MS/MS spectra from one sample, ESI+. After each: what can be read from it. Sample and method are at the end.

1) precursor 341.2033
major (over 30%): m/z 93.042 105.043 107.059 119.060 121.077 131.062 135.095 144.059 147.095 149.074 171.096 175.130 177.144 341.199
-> No annotation. Retention 5.9 min.

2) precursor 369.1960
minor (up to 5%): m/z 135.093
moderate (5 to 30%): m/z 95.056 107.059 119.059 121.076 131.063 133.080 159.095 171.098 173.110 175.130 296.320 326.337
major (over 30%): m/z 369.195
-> No confident match or formula. Retention 6.0 min.

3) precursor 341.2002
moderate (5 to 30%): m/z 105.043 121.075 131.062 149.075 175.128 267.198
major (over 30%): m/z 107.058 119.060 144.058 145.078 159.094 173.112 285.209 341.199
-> Precursor loses C2H2O3 to 267.198. Low-mass fragments fit 119.060 C7H7N2+. Retention 6.0 min.

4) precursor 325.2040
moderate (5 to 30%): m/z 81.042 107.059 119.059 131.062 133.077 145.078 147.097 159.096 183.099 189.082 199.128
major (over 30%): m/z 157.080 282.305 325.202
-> No annotation. Retention 5.9 min.

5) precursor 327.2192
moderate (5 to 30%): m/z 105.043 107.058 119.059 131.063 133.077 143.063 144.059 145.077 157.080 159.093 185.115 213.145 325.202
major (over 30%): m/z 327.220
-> Not annotated. Retention 6.1 min.

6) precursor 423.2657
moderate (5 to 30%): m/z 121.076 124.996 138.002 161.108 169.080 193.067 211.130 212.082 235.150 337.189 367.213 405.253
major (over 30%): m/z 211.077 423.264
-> Best ion formula, uncertain: C26H35N2O3+. This scan alone may not settle the call. Retention 5.9 min.

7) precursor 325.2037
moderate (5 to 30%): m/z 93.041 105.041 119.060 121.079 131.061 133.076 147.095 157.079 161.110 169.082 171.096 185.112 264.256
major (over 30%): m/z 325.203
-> Low-mass fragments fit 119.060 C7H7N2+. Retention 6.0 min.

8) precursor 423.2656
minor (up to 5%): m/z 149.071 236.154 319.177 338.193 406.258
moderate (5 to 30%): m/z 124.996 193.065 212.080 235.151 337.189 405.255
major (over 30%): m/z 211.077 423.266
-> Best ion formula, uncertain: C26H35N2O3+. This scan alone may not settle the call. Retention 5.9 min.

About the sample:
Organism: Sarcophyton trocheliophorum
MS platform: maXis
Preparation in this study: Dried coral extracted with dichloromethane-methanol (1:1); internal standard added; reverse-phase C18 LC, ESI positive, maXis QTOF.
Latitude and longitude as deposited: 7.08 N, 134.26 E
Extract: dichloromethane-methanol (1:1)
Method: C18 reverse phase, ESI positive, maXis
Material: soft coral tissue, dried
Project: Sarcophyton coral samples from Palau
Tags: coral
